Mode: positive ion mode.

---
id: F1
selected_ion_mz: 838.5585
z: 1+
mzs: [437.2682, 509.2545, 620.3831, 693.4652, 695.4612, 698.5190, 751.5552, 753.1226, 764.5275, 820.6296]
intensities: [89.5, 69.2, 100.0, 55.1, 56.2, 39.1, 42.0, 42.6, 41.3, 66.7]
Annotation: Tentative composition C46H81NO10P+. This ion alone may not settle the call. Observed at 827 s.

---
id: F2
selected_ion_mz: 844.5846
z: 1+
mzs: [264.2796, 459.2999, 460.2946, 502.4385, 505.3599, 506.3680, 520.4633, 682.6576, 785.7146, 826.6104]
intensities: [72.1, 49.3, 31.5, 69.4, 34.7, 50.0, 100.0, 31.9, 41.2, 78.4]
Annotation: Tentative composition C49H83NO8P+. A better scan would help confirm this. Observed at 848 s.

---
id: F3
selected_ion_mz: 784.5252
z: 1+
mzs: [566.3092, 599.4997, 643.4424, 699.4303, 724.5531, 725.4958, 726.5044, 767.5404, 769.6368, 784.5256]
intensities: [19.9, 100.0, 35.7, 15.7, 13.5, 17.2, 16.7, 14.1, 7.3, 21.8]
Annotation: Tentative composition C48H70N3O6+. This ion alone may not settle the call. Observed at 853 s.

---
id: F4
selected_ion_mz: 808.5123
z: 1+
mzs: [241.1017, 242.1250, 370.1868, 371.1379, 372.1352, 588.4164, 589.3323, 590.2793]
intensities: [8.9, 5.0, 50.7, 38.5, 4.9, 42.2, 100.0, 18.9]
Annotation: Tentative composition C48H69N3NaO6+. What was isolated is the M+2 isotope of that ion. Observed at 854 s.

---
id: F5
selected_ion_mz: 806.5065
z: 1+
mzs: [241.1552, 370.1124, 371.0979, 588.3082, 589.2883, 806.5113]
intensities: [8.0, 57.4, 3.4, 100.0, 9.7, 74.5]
assignment: [null, "C17H19N2NaO6+•", null, null, null, "C48H69N3NaO6+ (precursor)"]
Annotation: Likely formula C48H69N3O6 ([M+Na]+, ion C48H69N3NaO6+). A better scan would help confirm this. Observed at 859 s.
Candidates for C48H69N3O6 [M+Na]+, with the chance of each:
Irganox 3114, CC(C)(C)c1cc(Cn2c(=O)n(Cc3cc(C(C)(C)C)c(O)c(C(C)(C)C)c3)c(=O)n(Cc3cc(C(C)(C)C)c(O)c(C(C)(C)C)c3)c2=O)cc(C(C)(C)C)c1O 30%
none of these 70%

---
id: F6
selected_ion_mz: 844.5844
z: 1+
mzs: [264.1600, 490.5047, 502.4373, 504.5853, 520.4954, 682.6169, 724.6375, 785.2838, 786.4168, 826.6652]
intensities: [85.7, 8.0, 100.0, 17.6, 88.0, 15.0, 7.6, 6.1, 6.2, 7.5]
assignment: ["C15H22NO3+", null, "C29H61NO3P+", null, null, null, null, null, null, null]
Annotation: Probably PE 44:8, C49H82NO8P, as [M+H]+. A better scan would help confirm this. Observed at 869 s.

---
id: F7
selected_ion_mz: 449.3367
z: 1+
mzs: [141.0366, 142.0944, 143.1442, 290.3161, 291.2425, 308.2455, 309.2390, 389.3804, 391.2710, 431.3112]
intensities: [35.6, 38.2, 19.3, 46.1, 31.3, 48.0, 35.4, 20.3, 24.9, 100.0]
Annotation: Tentative composition C26H45N2O4+. A better scan would help confirm this. Some main peaks are unassigned, so the spectrum may be mixed. Observed at 875 s.

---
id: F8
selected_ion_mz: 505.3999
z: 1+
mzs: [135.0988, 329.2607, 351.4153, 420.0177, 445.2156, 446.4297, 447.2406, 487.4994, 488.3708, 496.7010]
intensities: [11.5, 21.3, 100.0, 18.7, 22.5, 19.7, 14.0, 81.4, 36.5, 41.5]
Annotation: Tentative composition C30H53N2O4+. A better scan would help confirm this. Some main peaks are unassigned, so the spectrum may be mixed. Observed at 883 s.

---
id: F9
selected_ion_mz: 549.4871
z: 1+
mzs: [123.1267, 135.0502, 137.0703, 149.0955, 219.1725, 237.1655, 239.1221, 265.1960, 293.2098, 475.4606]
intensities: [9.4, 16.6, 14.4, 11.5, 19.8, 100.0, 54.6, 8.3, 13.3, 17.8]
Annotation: Ion formula C35H65O4+; adduct and structure open. A better scan would help confirm this. Observed at 888 s.

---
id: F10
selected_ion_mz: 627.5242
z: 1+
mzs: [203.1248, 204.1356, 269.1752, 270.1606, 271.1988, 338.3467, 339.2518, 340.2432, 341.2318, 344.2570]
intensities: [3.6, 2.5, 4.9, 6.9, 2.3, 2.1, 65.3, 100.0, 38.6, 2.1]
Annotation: Tentative composition C41H69O4+. What was isolated is the M+2 isotope of that ion. Observed at 913 s.

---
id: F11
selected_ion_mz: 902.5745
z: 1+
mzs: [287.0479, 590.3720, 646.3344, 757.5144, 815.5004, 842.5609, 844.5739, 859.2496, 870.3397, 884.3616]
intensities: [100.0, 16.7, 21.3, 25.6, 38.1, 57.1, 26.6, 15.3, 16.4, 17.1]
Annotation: Tentative composition C47H85NO13P+. A better scan would help confirm this. Observed at 925 s.

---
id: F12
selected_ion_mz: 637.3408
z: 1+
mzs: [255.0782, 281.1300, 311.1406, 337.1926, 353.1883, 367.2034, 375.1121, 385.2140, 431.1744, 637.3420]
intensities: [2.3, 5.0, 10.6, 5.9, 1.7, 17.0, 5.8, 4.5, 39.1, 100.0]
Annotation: Formula candidates: C34H55O7P2+ (97% of fragment height). If right, neutral C34H54O7P2, [M+H]+. If C34H55O7P2+: peaks explained: 431.1744 C20H33O6P2+, 375.1121 C16H25O6P2+, 367.2034 C20H32O4P+, 353.1883 C19H30O4P+, 337.1926 C19H30O3P+, 311.1406 C16H24O4P+, 281.1300 C15H22O3P+, 255.0782 C12H16O4P+. Observed at 935 s.

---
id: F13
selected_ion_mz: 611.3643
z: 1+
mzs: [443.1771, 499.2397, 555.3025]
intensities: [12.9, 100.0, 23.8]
assignment: ["C28H28O3P+ (C12H24 lost)", "C32H36O3P+ (C8H16 lost)", "C36H44O3P+ (C4H8 lost)"]
Annotation: Tentative composition C40H52O3P+. Likely class: Benzene and substituted derivatives. Observed at 942 s.
Candidates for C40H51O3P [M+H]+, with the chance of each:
CC(C)(C)c1ccc(OP(Oc2ccc(-c3ccccc3)cc2)Oc2ccc(C(C)(C)C)cc2C(C)(C)C)c(C(C)(C)C)c1 (in silico) 10%
none of these 90%

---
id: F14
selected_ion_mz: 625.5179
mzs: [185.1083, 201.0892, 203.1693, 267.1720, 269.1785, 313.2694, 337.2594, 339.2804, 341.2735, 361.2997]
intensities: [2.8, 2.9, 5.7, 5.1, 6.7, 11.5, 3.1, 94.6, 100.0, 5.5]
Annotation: Tentative composition C41H69O4+. A better scan would help confirm this. Some main peaks are unassigned, so the spectrum may be mixed. Observed at 950 s.

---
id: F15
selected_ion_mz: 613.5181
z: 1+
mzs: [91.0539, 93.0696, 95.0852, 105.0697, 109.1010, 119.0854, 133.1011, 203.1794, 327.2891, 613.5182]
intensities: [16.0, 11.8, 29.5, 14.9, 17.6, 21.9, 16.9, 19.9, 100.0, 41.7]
assignment: ["C7H7+", "C7H9+", "C7H11+", "C8H9+", "C8H13+", "C9H11+", "C10H13+", "C15H23+", "C20H39O3+", "C40H69O4+ (precursor)"]
Annotation: Tentative composition C40H69O4+. Observed at 960 s.

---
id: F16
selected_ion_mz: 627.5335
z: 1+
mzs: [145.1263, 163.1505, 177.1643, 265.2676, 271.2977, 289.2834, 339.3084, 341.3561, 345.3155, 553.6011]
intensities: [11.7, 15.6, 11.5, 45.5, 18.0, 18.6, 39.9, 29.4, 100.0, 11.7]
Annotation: Tentative composition C41H71O4+. Observed at 967 s.

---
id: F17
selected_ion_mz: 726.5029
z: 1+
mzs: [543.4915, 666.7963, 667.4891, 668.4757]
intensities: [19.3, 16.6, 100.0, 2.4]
assignment: ["C33H68O3P+ (C5H6NNaO5 lost)", null, null, null]
Annotation: Likely formula C38H74NO8P ([M+Na]+, ion C38H74NNaO8P+). A better scan would help confirm this. Observed at 972 s.

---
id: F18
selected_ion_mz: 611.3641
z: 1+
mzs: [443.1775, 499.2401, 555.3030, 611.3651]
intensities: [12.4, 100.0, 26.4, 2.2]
assignment: ["C28H28O3P+ (C12H24 lost)", "C32H36O3P+ (C8H16 lost)", "C36H44O3P+ (C4H8 lost)", "C40H52O3P+ (precursor)"]
Annotation: Tentative composition C40H52O3P+. Observed at 977 s.
Candidates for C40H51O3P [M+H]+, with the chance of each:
CC(C)(C)c1ccc(OP(Oc2ccc(-c3ccccc3)cc2)Oc2ccc(C(C)(C)C)cc2C(C)(C)C)c(C(C)(C)C)c1 (in silico) 10%
none of these 90%

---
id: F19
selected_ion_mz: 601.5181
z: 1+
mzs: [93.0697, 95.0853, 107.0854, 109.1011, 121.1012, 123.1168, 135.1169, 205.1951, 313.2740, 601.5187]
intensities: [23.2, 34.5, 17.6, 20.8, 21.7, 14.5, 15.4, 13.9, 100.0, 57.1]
assignment: ["C7H9+", "C7H11+", "C8H11+", "C8H13+", "C9H13+", "C9H15+", "C10H15+", "C15H25+", "C19H37O3+", "C39H69O4+ (precursor)"]
Annotation: Tentative composition C39H69O4+. Observed at 986 s.

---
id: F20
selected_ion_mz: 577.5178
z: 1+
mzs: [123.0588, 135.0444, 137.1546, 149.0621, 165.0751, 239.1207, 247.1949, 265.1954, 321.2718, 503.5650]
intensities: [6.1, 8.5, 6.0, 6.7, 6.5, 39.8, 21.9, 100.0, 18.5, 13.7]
assignment: [null, "C8H7O2+", null, null, null, null, null, "C20H25+", null, null]
Annotation: Likely formula C37H70O5 ([M+H-H2O]+, ion C37H69O4+). A better scan would help confirm this. Observed at 1008 s.

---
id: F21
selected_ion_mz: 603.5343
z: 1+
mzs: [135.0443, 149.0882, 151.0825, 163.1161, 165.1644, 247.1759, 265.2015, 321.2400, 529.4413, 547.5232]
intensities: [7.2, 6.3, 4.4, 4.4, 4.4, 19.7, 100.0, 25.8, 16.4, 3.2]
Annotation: Ion formula C39H71O4+; adduct and structure open. A better scan would help confirm this. Some main peaks are unassigned, so the spectrum may be mixed. Observed at 1016 s.

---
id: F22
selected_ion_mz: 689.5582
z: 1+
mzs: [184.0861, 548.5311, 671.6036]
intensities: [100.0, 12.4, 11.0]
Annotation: Likely formula C38H77N2O6P ([M+H]+, ion C38H78N2O6P+). Observed at 1019 s.

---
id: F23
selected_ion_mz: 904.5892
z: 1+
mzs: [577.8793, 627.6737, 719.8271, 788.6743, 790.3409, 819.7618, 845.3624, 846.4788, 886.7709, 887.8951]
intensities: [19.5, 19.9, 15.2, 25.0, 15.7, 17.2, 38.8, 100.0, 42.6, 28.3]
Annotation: Tentative composition C47H87NO13P+. Some main peaks are unassigned, so the spectrum may be mixed. Observed at 1020 s.

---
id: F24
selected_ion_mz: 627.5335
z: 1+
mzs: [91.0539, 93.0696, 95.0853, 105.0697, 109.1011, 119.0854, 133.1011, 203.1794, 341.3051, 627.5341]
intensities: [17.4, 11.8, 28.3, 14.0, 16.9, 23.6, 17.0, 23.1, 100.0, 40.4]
assignment: ["C7H7+", "C7H9+", "C7H11+", "C8H9+", "C8H13+", "C9H11+", "C10H13+", "C15H23+", "C21H41O3+", "C41H71O4+ (precursor)"]
Annotation: Tentative composition C41H71O4+. Observed at 1034 s.

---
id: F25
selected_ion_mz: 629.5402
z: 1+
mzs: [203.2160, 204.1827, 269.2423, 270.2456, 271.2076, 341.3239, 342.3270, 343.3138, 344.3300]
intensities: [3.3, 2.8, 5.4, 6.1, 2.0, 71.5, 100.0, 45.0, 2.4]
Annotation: Tentative composition C41H71O4+. What was isolated is the M+2 isotope of that ion. Observed at 1034 s.

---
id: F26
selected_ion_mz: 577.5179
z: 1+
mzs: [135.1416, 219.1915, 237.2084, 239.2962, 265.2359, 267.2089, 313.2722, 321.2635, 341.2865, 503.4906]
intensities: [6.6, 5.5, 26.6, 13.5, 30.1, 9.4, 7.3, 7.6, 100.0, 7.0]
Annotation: Ion formula C37H69O4+; adduct and structure open. A better scan would help confirm this. Some main peaks are unassigned, so the spectrum may be mixed. Observed at 1044 s.

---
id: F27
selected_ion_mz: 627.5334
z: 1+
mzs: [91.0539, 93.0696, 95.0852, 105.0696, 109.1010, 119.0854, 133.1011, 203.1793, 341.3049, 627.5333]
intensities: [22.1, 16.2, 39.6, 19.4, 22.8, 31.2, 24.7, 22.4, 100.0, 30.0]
assignment: ["C7H7+", "C7H9+", "C7H11+", "C8H9+", "C8H13+", "C9H11+", "C10H13+", "C15H23+", "C21H41O3+", "C41H71O4+ (precursor)"]
Annotation: Tentative composition C41H71O4+. Observed at 1064 s.

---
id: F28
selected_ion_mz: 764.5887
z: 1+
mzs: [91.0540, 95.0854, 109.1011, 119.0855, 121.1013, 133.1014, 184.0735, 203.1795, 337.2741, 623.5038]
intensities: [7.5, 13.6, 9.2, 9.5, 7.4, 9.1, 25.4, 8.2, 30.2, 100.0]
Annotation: Small ions: 133.1014 C10H13+, 121.1013 C9H13+, 119.0855 C9H11+, 109.1011 C8H13+, 95.0854 C7H11+, 91.0540 C7H7+. Observed at 1085 s.

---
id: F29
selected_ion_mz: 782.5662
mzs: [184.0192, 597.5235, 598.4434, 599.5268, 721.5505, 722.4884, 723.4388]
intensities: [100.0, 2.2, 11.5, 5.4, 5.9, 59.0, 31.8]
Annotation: Tentative composition C44H81NO8P+. A better scan would help confirm this. Some main peaks are unassigned, so the spectrum may be mixed. Observed at 1141 s.

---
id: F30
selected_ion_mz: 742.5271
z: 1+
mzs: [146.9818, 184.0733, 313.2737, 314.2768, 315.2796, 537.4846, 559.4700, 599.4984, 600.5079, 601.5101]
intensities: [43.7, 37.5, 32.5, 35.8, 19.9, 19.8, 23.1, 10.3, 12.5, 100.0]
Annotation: Tentative composition C41H75NO8P+. What was isolated is the M+2 isotope of that ion. Observed at 1144 s.

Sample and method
Organism: Homo sapiens
MS platform: LTQ Orbitrap Velos
Method: positive ion mode lipidomics, LC-MS/MS
Material: cultured cells (lipid extract)
Strain: Huh7 cell line
Time: 24 h post infection
Treatment: mock infection
Title: A global lipid map defines a network essential for Zika virus replication
Tags: lipidomics, Zika virus
